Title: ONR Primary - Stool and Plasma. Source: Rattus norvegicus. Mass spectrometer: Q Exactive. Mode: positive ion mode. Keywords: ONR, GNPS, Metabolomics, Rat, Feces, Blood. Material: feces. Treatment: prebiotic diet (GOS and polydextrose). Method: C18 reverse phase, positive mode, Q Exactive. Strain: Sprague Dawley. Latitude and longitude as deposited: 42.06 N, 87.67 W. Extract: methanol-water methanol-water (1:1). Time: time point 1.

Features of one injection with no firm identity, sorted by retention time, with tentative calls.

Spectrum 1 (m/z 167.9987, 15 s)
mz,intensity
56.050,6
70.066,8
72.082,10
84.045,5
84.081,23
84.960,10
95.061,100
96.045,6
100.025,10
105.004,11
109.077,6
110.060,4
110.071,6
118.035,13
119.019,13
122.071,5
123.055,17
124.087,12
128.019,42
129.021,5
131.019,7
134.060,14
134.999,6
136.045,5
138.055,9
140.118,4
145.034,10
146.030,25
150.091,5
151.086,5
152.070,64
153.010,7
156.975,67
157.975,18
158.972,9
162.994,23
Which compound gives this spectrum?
No confident formula. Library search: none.

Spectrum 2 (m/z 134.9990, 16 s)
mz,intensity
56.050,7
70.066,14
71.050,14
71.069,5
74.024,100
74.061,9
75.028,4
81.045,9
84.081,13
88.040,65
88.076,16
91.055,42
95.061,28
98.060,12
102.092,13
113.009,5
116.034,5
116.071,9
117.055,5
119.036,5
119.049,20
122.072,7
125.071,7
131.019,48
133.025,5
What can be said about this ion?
Low-mass fragments fit 74.024 C2H4NO2+. No confident formula. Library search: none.

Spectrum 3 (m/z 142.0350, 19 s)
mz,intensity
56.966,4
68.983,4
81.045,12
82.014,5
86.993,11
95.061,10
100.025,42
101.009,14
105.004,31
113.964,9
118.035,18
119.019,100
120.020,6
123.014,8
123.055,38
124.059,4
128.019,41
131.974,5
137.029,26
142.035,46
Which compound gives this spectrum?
Neutral losses: C2H2O to 100.025. No confident formula. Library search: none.

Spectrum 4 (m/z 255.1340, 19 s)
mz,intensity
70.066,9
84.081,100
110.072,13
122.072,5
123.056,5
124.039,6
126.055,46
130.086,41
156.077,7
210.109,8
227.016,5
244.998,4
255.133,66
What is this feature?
Ion C12H19N2O4+, likely [M+H]+ of C12H18N2O4; structure open.
Peak assignments: 255.133 C12H19N2O4+ precursor | 130.086 C6H12NO2+ | 126.055 C6H8NO2+ | 124.039 C6H6NO2+ | 123.056 C6H7N2O+ | 84.081 C5H10N+ | 70.066 C4H8N+
Candidates for C12H18N2O4 [M+H]+, with the chance of each: Pyridosine, Cc1cc(=O)c(O)cn1CCCCC(N)C(=O)O: 8% | Furosine, NC(CCCCNCC(=O)c1ccco1)C(=O)O: 6% | other: 86%

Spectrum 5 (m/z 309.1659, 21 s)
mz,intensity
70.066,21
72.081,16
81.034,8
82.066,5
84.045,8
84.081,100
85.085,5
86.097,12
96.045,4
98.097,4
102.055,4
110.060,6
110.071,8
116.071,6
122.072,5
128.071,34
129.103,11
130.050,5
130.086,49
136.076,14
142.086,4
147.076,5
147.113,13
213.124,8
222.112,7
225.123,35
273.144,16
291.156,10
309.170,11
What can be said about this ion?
[M+H]+ of C12H24N2O7, probably fructosyl-lysine, NC(CCCCNCC(=O)C(O)C(O)C(O)CO)C(=O)O. Class: Carboxylic acids and derivatives.
Peak assignments: 291.156 C12H23N2O6+ (H2O lost) | 225.123 C11H17N2O3+ (CH8O4 lost) | 213.124 C10H17N2O3+ (C2H8O4 lost) | 147.113 C6H15N2O2+ | 147.076 C5H11N2O3+ | 142.086 C7H12NO2+ | 136.076 C8H10NO+ | 130.086 C6H12NO2+ | 130.050 C5H8NO3+ | 129.103 C6H13N2O+ | 128.071 C6H10NO2+ | 116.071 C5H10NO2+ | 110.060 C6H8NO+ | 102.055 C4H8NO2+ | 98.097 C6H12N+ | 96.045 C5H6NO+ | 86.097 C5H12N+ | 84.081 C5H10N+ | 84.045 C4H6NO+ | 82.066 C5H8N+ | 81.034 C5H5O+ | 72.081 C4H10N+ | 70.066 C4H8N+
Candidates for C12H24N2O7 [M+H]+, with the chance of each: fructosyl-lysine, NC(CCCCNCC(=O)C(O)C(O)C(O)CO)C(=O)O: 77% | other: 23%

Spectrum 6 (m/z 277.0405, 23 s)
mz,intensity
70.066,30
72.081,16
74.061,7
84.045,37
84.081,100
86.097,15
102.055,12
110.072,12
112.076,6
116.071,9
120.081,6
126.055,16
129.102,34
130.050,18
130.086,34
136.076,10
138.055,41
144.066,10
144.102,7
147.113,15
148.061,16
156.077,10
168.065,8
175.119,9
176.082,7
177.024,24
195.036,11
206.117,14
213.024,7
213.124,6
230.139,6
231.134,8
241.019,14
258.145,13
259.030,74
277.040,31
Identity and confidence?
Neutral losses: H2O to 259.030. Low-mass fragments fit 84.045 C4H6NO+, 74.061 C3H8NO+, 72.081 C4H10N+, 70.066 C4H8N+. Commonly read as 84.045 (glutamate or glutamine fragment), 70.066 (proline immonium), though other structures fit. Formula candidates: C9H14N2O4PS+ 0.20. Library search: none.

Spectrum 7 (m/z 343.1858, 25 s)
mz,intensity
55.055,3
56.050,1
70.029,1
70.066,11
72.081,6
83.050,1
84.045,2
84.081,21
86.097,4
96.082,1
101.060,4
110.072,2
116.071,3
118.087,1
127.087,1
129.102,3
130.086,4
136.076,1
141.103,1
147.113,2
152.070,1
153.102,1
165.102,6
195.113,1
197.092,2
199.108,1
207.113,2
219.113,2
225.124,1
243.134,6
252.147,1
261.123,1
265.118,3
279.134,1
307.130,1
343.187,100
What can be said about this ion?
Low-mass fragments fit 147.113 C6H15N2O2+, 141.103 C7H13N2O+, 136.076 C8H10NO+, 130.086 C6H12NO2+, 127.087 C6H11N2O+, 118.087 C5H12NO2+, 116.071 C5H10NO2+, 110.072 C5H8N3+, 101.060 C5H9O2+, 96.082 C6H10N+, 86.097 C5H12N+, 84.081 C5H10N+, 84.045 C4H6NO+, 83.050 C5H7O+, 72.081 C4H10N+, 70.066 C4H8N+, 70.029 C3H4NO+. Commonly read as 86.097 (leucine or isoleucine immonium), 84.081 (lysine or pipecolate immonium), 70.066 (proline immonium), though other structures fit. No confident formula. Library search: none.

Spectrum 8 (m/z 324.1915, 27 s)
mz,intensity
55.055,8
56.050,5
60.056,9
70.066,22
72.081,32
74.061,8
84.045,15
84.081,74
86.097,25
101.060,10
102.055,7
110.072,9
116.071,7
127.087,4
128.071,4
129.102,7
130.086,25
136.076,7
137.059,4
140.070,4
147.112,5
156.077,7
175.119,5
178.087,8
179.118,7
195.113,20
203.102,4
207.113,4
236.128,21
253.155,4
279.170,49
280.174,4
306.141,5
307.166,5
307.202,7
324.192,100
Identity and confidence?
Best ion formula, uncertain: C16H26N3O4+. The call may need more than this one scan.
Peak assignments: 324.192 C16H26N3O4+ precursor | 307.166 C16H23N2O4+ (NH3 lost) | 279.170 C15H23N2O3+ (CH3NO lost) | 253.155 C13H21N2O3+ (C3H5NO lost) | 236.128 C13H18NO3+ (C3H8N2O lost) | 207.113 C11H15N2O2+ | 195.113 C10H15N2O2+ | 179.118 C10H15N2O+ | 178.087 C10H12NO2+ | 156.077 C6H10N3O2+ | 147.112 C6H15N2O2+ | 140.070 C7H10NO2+ | 137.059 C8H9O2+ | 136.076 C8H10NO+ | 130.086 C6H12NO2+ | 129.102 C6H13N2O+ | 128.071 C6H10NO2+ | 127.087 C6H11N2O+ | 116.071 C5H10NO2+ | 110.072 C5H8N3+ | 102.055 C4H8NO2+ | 101.060 C5H9O2+ | 86.097 C5H12N+ | 84.081 C5H10N+ | 84.045 C4H6NO+ | 74.061 C3H8NO+ | 72.081 C4H10N+ | 70.066 C4H8N+ | 56.050 C3H6N+ | 55.055 C4H7+

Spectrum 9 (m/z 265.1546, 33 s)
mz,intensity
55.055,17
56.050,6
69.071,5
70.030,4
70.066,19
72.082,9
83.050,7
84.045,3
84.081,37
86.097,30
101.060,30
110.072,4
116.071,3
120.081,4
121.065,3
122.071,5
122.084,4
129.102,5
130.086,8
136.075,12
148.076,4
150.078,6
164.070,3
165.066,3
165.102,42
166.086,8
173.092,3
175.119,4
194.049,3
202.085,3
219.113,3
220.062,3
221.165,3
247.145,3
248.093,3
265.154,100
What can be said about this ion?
Ion C14H21N2O3+, likely [M+H]+ of C14H20N2O3; structure open.
Peak assignments: 265.154 C14H21N2O3+ precursor | 247.145 C14H19N2O2+ (H2O lost) | 221.165 C13H21N2O+ (CO2 lost) | 219.113 C12H15N2O2+ (C2H6O lost) | 173.092 C7H13N2O3+ (C7H8 lost) | 166.086 C9H12NO2+ (C5H9NO lost) | 165.102 C9H13N2O+ | 165.066 C8H9N2O2+ | 164.070 C9H10NO2+ | 148.076 C9H10NO+ | 136.075 C8H10NO+ | 130.086 C6H12NO2+ | 129.102 C6H13N2O+ | 121.065 C8H9O+ | 120.081 C8H10N+ | 116.071 C5H10NO2+ | 101.060 C5H9O2+ | 86.097 C5H12N+ | 84.081 C5H10N+ | 84.045 C4H6NO+ | 83.050 C5H7O+ | 72.082 C4H10N+ | 70.066 C4H8N+ | 70.030 C3H4NO+ | 69.071 C5H9+ | 56.050 C3H6N+ | 55.055 C4H7+

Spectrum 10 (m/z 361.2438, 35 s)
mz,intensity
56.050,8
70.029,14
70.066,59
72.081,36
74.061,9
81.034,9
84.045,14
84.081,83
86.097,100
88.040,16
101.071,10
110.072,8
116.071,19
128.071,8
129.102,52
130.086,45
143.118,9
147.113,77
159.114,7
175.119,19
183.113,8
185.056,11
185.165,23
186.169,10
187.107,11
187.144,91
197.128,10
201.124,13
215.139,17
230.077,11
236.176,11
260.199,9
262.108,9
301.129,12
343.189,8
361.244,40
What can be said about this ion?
Tentatively threonylisoleucyllysine, CCC(C)C(NC(=O)C(N)C(C)O)C(=O)NC(CCCCN)C(=O)O or a related isomer (C16H32N4O5, [M+H]+). Class: Polypeptides.
Peak assignments: 361.244 C16H33N4O5+ precursor | 236.176 C13H22N3O+ | 215.139 C10H19N2O3+ | 201.124 C9H17N2O3+ | 187.144 C9H19N2O2+ | 185.165 C10H21N2O+ | 185.056 C7H9N2O4+ | 183.113 C9H15N2O2+ | 175.119 C6H15N4O2+ | 147.113 C6H15N2O2+ | 143.118 C7H15N2O+ | 130.086 C6H12NO2+ | 129.102 C6H13N2O+ | 128.071 C6H10NO2+ | 116.071 C5H10NO2+ | 110.072 C5H8N3+ | 101.071 C4H9N2O+ | 88.040 C3H6NO2+ | 86.097 C5H12N+ | 84.081 C5H10N+ | 84.045 C4H6NO+ | 81.034 C5H5O+ | 74.061 C3H8NO+ | 72.081 C4H10N+ | 70.066 C4H8N+ | 70.029 C3H4NO+ | 56.050 C3H6N+
Candidates for C16H32N4O5 [M+H]+, with the chance of each: threonylisoleucyllysine, CCC(C)C(NC(=O)C(N)C(C)O)C(=O)NC(CCCCN)C(=O)O: 11% | threonylleucyllysine, CC(C)CC(NC(=O)C(N)C(C)O)C(=O)NC(CCCCN)C(=O)O: 9% | other: 80%

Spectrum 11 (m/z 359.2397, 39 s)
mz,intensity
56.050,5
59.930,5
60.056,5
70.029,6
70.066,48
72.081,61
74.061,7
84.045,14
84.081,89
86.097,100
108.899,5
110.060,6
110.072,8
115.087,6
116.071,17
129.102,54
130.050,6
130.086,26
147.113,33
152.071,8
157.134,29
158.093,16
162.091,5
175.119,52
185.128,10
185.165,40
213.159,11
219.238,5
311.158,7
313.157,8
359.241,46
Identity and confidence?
Tentatively alanylleucylarginine, CC(C)CC(NC(=O)C(C)N)C(=O)NC(CCCN=C(N)N)C(=O)O or a related isomer (C15H30N6O4, [M+H]+).
Peak assignments: 359.241 C15H31N6O4+ precursor | 213.159 C11H21N2O2+ | 185.165 C10H21N2O+ | 185.128 C9H17N2O2+ | 175.119 C6H15N4O2+ | 162.091 C10H12NO+ | 158.093 C6H12N3O2+ | 157.134 C8H17N2O+ | 152.071 C8H10NO2+ | 147.113 C6H15N2O2+ | 130.086 C6H12NO2+ | 130.050 C5H8NO3+ | 129.102 C6H13N2O+ | 116.071 C5H10NO2+ | 115.087 C5H11N2O+ | 110.072 C5H8N3+ | 110.060 C6H8NO+ | 86.097 C5H12N+ | 84.081 C5H10N+ | 84.045 C4H6NO+ | 74.061 C3H8NO+ | 72.081 C4H10N+ | 70.066 C4H8N+ | 70.029 C3H4NO+ | 56.050 C3H6N+
Candidates for C15H30N6O4 [M+H]+, with the chance of each: leucylalanylarginine, CC(C)CC(N)C(=O)NC(C)C(=O)NC(CCCN=C(N)N)C(=O)O: 6% | alanylleucylarginine, CC(C)CC(NC(=O)C(C)N)C(=O)NC(CCCN=C(N)N)C(=O)O: 5% | other: 89%

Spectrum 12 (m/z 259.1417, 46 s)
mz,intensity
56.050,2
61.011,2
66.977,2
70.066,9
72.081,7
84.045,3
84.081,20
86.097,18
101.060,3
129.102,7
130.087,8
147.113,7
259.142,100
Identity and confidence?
Ion C13H20N2NaO2+, likely [M+Na]+ of C13H20N2O2; structure open. Another ion of the same compound would help confirm this.
Peak assignments: 259.142 C13H20N2NaO2+ precursor | 147.113 C6H15N2O2+ | 130.087 C6H12NO2+ | 129.102 C6H13N2O+ | 101.060 C5H9O2+ | 86.097 C5H12N+ | 84.081 C5H10N+ | 84.045 C4H6NO+ | 72.081 C4H10N+ | 70.066 C4H8N+ | 56.050 C3H6N+

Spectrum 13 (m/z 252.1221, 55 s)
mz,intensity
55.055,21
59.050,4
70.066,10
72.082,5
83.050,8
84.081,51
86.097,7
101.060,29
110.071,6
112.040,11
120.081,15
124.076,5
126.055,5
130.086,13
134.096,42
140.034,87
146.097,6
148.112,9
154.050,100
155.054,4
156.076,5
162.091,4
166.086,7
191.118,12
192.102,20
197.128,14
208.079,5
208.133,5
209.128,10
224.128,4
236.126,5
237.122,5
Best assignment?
Best ion formula, uncertain: C13H18NO4+.
Peak assignments: 224.128 C12H18NO3+ (CO lost) | 208.133 C12H18NO2+ (CO2 lost) | 192.102 C11H14NO2+ (C2H4O2 lost) | 166.086 C9H12NO2+ (C4H6O2 lost) | 154.050 C7H8NO3+ (C6H10O lost) | 148.112 C10H14N+ | 146.097 C10H12N+ | 140.034 C6H6NO3+ | 134.096 C9H12N+ | 130.086 C6H12NO2+ | 126.055 C6H8NO2+ | 124.076 C7H10NO+ | 120.081 C8H10N+ | 112.040 C5H6NO2+ | 101.060 C5H9O2+ | 86.097 C5H12N+ | 84.081 C5H10N+ | 83.050 C5H7O+ | 72.082 C4H10N+ | 70.066 C4H8N+ | 59.050 C3H7O+ | 55.055 C4H7+

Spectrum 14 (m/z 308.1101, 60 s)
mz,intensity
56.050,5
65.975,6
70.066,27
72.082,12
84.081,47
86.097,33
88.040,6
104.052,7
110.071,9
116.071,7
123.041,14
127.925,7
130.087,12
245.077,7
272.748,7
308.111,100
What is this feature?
Best ion formula, uncertain: C13H19NNaO6+.
Peak assignments: 308.111 C13H19NNaO6+ precursor | 130.087 C6H12NO2+ | 123.041 C5H8NaO2+ | 116.071 C5H10NO2+ | 88.040 C3H6NO2+ | 86.097 C5H12N+ | 84.081 C5H10N+ | 72.082 C4H10N+ | 70.066 C4H8N+ | 56.050 C3H6N+

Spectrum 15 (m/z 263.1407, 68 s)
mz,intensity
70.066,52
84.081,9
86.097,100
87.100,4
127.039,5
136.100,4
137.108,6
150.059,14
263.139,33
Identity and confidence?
Ion C11H23N2O3S+, likely [M+H]+ of C11H22N2O3S; structure open.
Peak assignments: 150.059 C5H12NO2S+ | 137.108 C8H13N2+ | 127.039 C6H7O3+ | 86.097 C5H12N+ | 84.081 C5H10N+ | 70.066 C4H8N+
Candidates for C11H22N2O3S [M+H]+, with the chance of each: Leu-met, CSCCC(NC(=O)C(N)CC(C)C)C(=O)O: 17% | H-Ile-Met-OH, CCC(C)C(N)C(=O)NC(CCSC)C(=O)O: 7% | other: 76%

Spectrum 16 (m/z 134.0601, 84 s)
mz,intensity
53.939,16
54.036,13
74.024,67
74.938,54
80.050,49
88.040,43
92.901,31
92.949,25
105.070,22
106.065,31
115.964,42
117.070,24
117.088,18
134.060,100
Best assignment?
Composition C8H8NO+; not identified further. This scan alone may not settle the call.
